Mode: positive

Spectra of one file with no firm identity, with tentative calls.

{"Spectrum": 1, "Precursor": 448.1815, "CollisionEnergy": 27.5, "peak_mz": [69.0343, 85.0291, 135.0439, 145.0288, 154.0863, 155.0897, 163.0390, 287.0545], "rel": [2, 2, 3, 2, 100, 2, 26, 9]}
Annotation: Ion C19H30NO11+, likely [M+H]+ of C19H29NO11; structure open. (p = 0.88).
Annotated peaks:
- 154.0863 C8H12NO2+
- 163.0390 C9H7O3+

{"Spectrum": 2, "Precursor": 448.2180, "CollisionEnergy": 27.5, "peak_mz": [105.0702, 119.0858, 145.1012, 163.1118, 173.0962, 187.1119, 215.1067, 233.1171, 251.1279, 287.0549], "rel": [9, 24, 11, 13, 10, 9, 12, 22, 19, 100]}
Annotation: Ion C20H34NO10+, likely [M+NH4]+ of C20H30O10; structure open. (p = 0.81).
Annotated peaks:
- 105.0702 C8H9+
- 119.0858 C9H11+
- 145.1012 C11H13+
- 163.1118 C11H15O+
- 173.0962 C12H13O+
- 187.1119 C13H15O+
- 215.1067 C14H15O2+
- 233.1171 C14H17O3+
- 251.1279 C14H19O4+ (C6H15NO6 lost)
Candidates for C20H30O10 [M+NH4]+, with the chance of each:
- CC(C=CC(=O)O)=CC=CCC(OC1OC(CO)C(O)C(O)C1O)C(C)CC(=O)O, p=0.44
- none of these, p=0.56

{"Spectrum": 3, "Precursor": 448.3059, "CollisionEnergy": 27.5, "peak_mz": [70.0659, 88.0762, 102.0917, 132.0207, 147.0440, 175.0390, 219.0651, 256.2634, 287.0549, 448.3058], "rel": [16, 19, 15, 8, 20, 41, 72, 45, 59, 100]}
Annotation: Best ion formula, uncertain: C26H42NO5+. (p = 0.51).
Annotated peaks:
- 70.0659 C4H8N+
- 88.0762 C4H10NO+
- 102.0917 C5H12NO+
- 147.0440 C9H7O2+
- 175.0390 C10H7O3+
- 219.0651 C12H11O4+
- 256.2634 C16H34NO+ (C10H8O4 lost)
- 448.3058 C26H42NO5+ precursor

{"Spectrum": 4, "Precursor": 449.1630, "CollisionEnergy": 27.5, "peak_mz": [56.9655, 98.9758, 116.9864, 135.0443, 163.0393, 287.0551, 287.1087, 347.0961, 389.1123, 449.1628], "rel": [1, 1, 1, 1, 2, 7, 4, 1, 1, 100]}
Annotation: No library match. No confident formula.

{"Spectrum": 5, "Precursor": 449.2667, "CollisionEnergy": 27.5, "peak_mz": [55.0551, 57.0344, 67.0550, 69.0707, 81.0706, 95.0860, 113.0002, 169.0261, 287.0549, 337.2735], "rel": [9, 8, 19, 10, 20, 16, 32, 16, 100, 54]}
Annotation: Ion C22H42O7P+, likely [M+H]+ of C22H41O7P; structure open. (p = 0.85).
Annotated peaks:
- 55.0551 C4H7+
- 57.0344 C3H5O+
- 67.0550 C5H7+
- 69.0707 C5H9+
- 81.0706 C6H9+
- 95.0860 C7H11+
- 113.0002 CH6O4P+
- 169.0261 C4H10O5P+
- 337.2735 C21H37O3+ (CH5O4P lost)
Candidates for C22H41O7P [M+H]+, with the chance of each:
- CCCCCC=CCC=CCCCCCCCC(=O)OCC(O)COP(=O)(O)OC, p=0.53
- CCCCCC=CCC=CCCCCCCCC(=O)OC(CO)COP(=O)(O)OC (in silico), p=0.04
- none of these, p=0.43

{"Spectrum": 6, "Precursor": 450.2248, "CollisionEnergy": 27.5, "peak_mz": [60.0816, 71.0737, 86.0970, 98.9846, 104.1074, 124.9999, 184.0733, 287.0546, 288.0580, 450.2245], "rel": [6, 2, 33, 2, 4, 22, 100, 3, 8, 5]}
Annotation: Ion C20H37NO8P+, likely [M+H]+ of C20H36NO8P; structure open. Class: Glycerophospholipids. (p = 0.72).
Annotated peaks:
- 60.0816 C3H10N+
- 86.0970 C5H12N+
- 124.9999 C2H6O4P+
- 184.0733 C5H15NO4P+
- 450.2245 C20H37NO8P+ precursor
Candidates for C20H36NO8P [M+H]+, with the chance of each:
- CCCC=CC(=O)OCC(COP(=O)([O-])OCC[N+](C)(C)C)OC(=O)C=CCCC (in silico), p=0.12
- none of these, p=0.88

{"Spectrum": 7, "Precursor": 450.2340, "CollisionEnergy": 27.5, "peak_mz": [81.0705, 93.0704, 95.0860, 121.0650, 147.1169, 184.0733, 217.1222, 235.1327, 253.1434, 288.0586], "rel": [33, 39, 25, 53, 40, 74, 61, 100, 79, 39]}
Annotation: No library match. No confident formula. By mass alone: 147.1169 C11H15+, 121.0650 C8H9O+, 95.0860 C7H11+, 93.0704 C7H9+, 81.0705 C6H9+.

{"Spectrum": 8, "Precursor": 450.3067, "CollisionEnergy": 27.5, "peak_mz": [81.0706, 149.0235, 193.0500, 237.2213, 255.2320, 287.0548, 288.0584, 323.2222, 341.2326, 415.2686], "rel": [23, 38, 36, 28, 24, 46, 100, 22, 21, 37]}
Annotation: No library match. No confident formula.

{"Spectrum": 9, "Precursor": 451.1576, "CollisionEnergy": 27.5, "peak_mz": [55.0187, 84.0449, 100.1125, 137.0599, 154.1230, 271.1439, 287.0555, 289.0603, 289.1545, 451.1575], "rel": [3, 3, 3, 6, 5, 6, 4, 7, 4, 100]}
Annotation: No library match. No confident formula. By mass alone: 154.1230 C9H16NO+, 137.0599 C8H9O2+, 100.1125 C6H14N+, 84.0449 C4H6NO+. Often a marker: 84.0449 (glutamate or glutamine fragment); isomers are possible.

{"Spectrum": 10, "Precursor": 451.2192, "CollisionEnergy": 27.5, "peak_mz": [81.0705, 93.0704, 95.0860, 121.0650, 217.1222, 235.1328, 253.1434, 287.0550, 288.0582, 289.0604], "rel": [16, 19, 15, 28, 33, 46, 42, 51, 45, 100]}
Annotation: Ion C20H35O11+, likely [M+H]+ of C20H34O11; structure open. (p = 0.93).
Annotated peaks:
- 81.0705 C6H9+
- 93.0704 C7H9+
- 95.0860 C7H11+
- 121.0650 C8H9O+
- 217.1222 C14H17O2+
- 235.1328 C14H19O3+
- 253.1434 C14H21O4+ (C6H14O7 lost)
Candidates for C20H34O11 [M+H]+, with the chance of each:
- CC(CC=CCC(C)C(CC(=O)O)OC1OC(CO)C(O)C(O)C1O)C(O)CC(=O)O, p=0.24
- none of these, p=0.76

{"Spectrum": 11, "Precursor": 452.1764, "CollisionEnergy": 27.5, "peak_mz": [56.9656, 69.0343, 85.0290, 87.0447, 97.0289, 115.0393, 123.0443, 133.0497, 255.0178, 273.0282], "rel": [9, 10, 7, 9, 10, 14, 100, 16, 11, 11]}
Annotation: [M+NH4]+ of C18H26O12; a weak lead is OCc1ccc(OC2OC(COC3OCC(O)(CO)C3O)C(O)C(O)C2O)c(O)c1 or something close to it. (p = 0.51).
Annotated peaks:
- 69.0343 C4H5O+
- 85.0290 C4H5O2+
- 87.0447 C4H7O2+
- 97.0289 C5H5O2+
- 115.0393 C5H7O3+
- 123.0443 C7H7O2+
- 133.0497 C5H9O4+

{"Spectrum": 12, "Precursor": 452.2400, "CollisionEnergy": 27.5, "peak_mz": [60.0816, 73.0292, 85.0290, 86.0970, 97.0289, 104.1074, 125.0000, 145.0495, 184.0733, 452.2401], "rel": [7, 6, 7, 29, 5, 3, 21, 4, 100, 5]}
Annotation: Best ion formula, uncertain: C20H39NO8P+. Class: Glycerophospholipids. (p = 0.88).
Annotated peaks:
- 60.0816 C3H10N+
- 73.0292 C3H5O2+
- 85.0290 C4H5O2+
- 86.0970 C5H12N+
- 97.0289 C5H5O2+
- 125.0000 C2H6O4P+
- 145.0495 C6H9O4+
- 184.0733 C5H15NO4P+
- 452.2401 C20H39NO8P+ precursor

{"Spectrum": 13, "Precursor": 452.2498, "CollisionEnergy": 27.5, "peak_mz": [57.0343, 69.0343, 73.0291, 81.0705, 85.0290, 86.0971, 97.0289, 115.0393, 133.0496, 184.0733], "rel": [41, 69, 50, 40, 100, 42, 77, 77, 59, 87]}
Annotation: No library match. No confident formula. By mass alone: 133.0496 C5H9O4+, 115.0393 C5H7O3+, 97.0289 C5H5O2+, 86.0971 C5H12N+, 85.0290 C4H5O2+, 81.0705 C6H9+.

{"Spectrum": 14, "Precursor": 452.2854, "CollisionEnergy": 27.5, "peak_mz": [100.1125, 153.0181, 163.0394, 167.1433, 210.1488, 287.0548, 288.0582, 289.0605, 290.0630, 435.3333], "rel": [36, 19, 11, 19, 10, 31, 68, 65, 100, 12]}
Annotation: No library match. No confident formula. By mass alone: 167.1433 C11H19O+, 100.1125 C6H14N+.

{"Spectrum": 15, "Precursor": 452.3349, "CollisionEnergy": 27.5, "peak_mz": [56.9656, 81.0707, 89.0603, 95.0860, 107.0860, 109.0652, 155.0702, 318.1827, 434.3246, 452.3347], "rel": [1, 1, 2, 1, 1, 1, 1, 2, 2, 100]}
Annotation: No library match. No confident formula. Neutral losses: H2O to 434.3246. By mass alone: 155.0702 C8H11O3+, 109.0652 C7H9O+, 107.0860 C8H11+, 95.0860 C7H11+, 89.0603 C4H9O2+. Often a marker: 89.0603 (polyethylene glycol unit); isomers are possible.

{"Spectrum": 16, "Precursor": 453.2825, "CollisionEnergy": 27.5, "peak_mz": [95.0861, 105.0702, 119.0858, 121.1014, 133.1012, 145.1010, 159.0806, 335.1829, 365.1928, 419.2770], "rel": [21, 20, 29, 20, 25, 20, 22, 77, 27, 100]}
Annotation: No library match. Candidate ion formulas, none certain: C29H41O2S+ (score 0.67, explains 86%); C23H42NaO7+ (score 0.23, explains 86%). If C29H41O2S+: peaks explained: 335.1829 C23H27S+, 159.0806 C11H11O+, 145.1010 C11H13+, 133.1012 C10H13+, 121.1014 C9H13+, 119.0858 C9H11+, 105.0702 C8H9+, 95.0861 C7H11+.

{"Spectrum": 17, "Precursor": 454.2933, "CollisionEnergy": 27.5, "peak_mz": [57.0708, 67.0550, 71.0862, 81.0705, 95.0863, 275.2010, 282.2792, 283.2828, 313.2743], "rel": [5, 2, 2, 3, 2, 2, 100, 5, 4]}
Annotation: Likely the lipid LPE 16:0 (C21H44NO7P, [M+H]+). (p = 0.83).
Annotated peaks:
- 57.0708 C4H9+
- 282.2792 C18H36NO+ (C3H9O6P lost)

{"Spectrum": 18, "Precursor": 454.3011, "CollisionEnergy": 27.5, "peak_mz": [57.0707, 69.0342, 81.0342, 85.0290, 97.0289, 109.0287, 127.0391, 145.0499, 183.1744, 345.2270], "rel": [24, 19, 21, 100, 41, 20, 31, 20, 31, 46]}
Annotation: Likely the lipid MGMG 12:0 (C21H40O9, [M+NH4]+). (p = 0.79).
Annotated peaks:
- 57.0707 C4H9+
- 69.0342 C4H5O+
- 81.0342 C5H5O+
- 85.0290 C4H5O2+
- 97.0289 C5H5O2+
- 109.0287 C6H5O2+
- 127.0391 C6H7O3+
- 145.0499 C6H9O4+
- 183.1744 C12H23O+
- 345.2270 C18H33O6+ (C3H11NO3 lost)

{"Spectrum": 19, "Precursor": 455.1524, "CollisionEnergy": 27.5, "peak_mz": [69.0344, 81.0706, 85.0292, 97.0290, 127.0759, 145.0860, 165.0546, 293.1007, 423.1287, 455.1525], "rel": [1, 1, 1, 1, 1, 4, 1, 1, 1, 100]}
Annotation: Best ion formula, uncertain: C19H28NaO11+. (p = 0.52).
Annotated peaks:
- 69.0344 C4H5O+
- 81.0706 C6H9+
- 85.0292 C4H5O2+
- 97.0290 C5H5O2+
- 127.0759 C7H11O2+
- 145.0860 C7H13O3+
- 165.0546 C9H9O3+
- 293.1007 C13H18NaO6+ (C6H10O5 lost)
- 455.1525 C19H28NaO11+ precursor

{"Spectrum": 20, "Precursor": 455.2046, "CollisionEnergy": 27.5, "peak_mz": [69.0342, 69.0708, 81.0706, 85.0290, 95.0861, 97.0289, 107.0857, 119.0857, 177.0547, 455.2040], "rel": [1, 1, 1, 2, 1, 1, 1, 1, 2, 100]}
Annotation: Best ion formula, uncertain: C24H32NaO7+. (p = 0.84).
Annotated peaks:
- 69.0342 C4H5O+
- 69.0708 C5H9+
- 81.0706 C6H9+
- 85.0290 C4H5O2+
- 95.0861 C7H11+
- 97.0289 C5H5O2+
- 107.0857 C8H11+
- 119.0857 C9H11+
- 177.0547 C10H9O3+
- 455.2040 C24H32NaO7+ precursor

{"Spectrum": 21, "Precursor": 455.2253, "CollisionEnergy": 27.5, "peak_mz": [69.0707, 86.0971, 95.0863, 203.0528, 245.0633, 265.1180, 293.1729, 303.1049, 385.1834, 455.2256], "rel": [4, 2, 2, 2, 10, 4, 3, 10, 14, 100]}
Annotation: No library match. No confident formula. Neutral losses: C6H10O5 to 293.1729. By mass alone: 86.0971 C5H12N+.

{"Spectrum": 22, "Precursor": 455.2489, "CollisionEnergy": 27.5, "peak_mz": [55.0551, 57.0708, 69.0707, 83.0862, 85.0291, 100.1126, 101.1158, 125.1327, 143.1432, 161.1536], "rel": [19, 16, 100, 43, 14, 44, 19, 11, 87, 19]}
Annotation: Best ion formula, uncertain: C20H39O11+. This spectrum alone may not be enough to confirm it. (p = 0.81).
Annotated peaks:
- 55.0551 C4H7+
- 57.0708 C4H9+
- 69.0707 C5H9+
- 83.0862 C6H11+
- 85.0291 C4H5O2+
- 125.1327 C9H17+
- 143.1432 C9H19O+
- 161.1536 C9H21O2+
Candidates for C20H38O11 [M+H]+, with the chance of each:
- O=C(O)CCCCC(=O)OCCOCCOCCOCCOCCOCCOCCO, p=0.31
- none of these, p=0.69

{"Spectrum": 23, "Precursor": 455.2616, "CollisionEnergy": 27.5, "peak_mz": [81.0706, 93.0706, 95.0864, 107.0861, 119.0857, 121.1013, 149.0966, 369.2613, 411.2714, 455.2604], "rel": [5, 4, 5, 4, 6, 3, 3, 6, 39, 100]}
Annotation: Best ion formula, uncertain: C22H40NaO8+. (p = 0.60).
Annotated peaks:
- 81.0706 C6H9+
- 93.0706 C7H9+
- 95.0864 C7H11+
- 107.0861 C8H11+
- 119.0857 C9H11+
- 121.1013 C9H13+
- 149.0966 C10H13O+
- 369.2613 C19H38NaO5+ (C3H2O3 lost)
- 411.2714 C21H40NaO6+ (CO2 lost)
- 455.2604 C22H40NaO8+ precursor

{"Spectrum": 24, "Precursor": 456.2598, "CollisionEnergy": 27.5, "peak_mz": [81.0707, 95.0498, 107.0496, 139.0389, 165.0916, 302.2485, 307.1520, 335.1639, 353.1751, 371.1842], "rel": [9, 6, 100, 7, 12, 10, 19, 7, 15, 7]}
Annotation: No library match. Candidate ion formulas, none certain: C23H38NO8+ (score 0.56, explains 68%). If C23H38NO8+: fragments: 353.1751 C22H25O4+, 302.2485 C20H32NO+, 165.0916 C10H13O2+, 139.0389 C7H7O3+, 107.0496 C7H7O+, 95.0498 C6H7O+, 81.0707 C6H9+.

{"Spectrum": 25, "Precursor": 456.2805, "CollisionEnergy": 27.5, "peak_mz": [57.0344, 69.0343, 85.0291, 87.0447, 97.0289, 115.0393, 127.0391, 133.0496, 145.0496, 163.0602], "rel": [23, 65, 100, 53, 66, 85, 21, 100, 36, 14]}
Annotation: [M+NH4]+ of C20H38O10; a weak lead is CCCCCCCCOC1OC(COC2OC(C)C(O)C(O)C2O)C(O)C(O)C1O or something close to it. Class: Fatty Acyls. (p = 0.52).
Annotated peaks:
- 57.0344 C3H5O+
- 69.0343 C4H5O+
- 85.0291 C4H5O2+
- 87.0447 C4H7O2+
- 97.0289 C5H5O2+
- 115.0393 C5H7O3+
- 127.0391 C6H7O3+
- 133.0496 C5H9O4+
- 145.0496 C6H9O4+
- 163.0602 C6H11O5+

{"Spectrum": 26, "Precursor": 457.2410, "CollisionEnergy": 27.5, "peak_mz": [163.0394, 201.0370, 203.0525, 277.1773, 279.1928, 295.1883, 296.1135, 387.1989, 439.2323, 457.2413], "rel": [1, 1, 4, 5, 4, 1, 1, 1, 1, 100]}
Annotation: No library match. No confident formula. Neutral losses: H2O to 439.2323, C6H10O5 to 295.1883, C6H12O6 to 277.1773.

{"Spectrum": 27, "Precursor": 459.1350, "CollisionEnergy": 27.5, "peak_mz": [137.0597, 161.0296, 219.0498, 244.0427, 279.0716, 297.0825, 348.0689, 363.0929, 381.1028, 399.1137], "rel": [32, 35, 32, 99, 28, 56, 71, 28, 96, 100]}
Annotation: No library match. Candidate ion formulas, none certain: C16H27O15+ (score 0.85, explains 84%). Top candidate: [M+H]+ of C16H26O15. If C16H27O15+: fragments: 399.1137 C14H23O13+, 381.1028 C14H21O12+, 363.0929 C14H19O11+, 297.0825 C10H17O10+, 279.0716 C10H15O9+, 219.0498 C8H11O7+, 137.0597 C8H9O2+. Neutral losses: C2H4O2 to 399.1137, C6H10O5 to 297.0825, C6H12O6 to 279.0716.

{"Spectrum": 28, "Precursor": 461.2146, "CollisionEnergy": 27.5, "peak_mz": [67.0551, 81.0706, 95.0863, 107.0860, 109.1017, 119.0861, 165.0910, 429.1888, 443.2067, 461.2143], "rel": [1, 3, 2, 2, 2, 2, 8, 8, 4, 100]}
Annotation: Best ion formula, uncertain: C23H34NaO8+. (p = 0.86).
Annotated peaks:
- 67.0551 C5H7+
- 81.0706 C6H9+
- 95.0863 C7H11+
- 107.0860 C8H11+
- 109.1017 C8H13+
- 119.0861 C9H11+
- 165.0910 C10H13O2+
- 429.1888 C22H30NaO7+ (CH4O lost)
- 461.2143 C23H34NaO8+ precursor

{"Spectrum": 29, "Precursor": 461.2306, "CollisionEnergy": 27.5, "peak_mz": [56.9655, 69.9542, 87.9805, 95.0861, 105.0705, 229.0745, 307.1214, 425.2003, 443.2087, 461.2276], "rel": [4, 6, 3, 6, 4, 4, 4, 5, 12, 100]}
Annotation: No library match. No confident formula. By mass alone: 105.0705 C8H9+, 95.0861 C7H11+.

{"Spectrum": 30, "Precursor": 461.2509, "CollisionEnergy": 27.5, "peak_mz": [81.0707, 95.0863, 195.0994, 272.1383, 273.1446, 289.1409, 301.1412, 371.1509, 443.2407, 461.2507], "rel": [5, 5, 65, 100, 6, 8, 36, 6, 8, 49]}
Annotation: Best ion formula, uncertain: C24H38NaO7+. (p = 0.81).
Annotated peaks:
- 81.0707 C6H9+
- 95.0863 C7H11+
- 195.0994 C9H16NaO3+
- 272.1383 C15H21NaO3+•
- 289.1409 C15H22NaO4+ (C9H16O3 lost)
- 301.1412 C16H22NaO4+ (C8H16O3 lost)
- 443.2407 C24H36NaO6+ (H2O lost)
- 461.2507 C24H38NaO7+ precursor
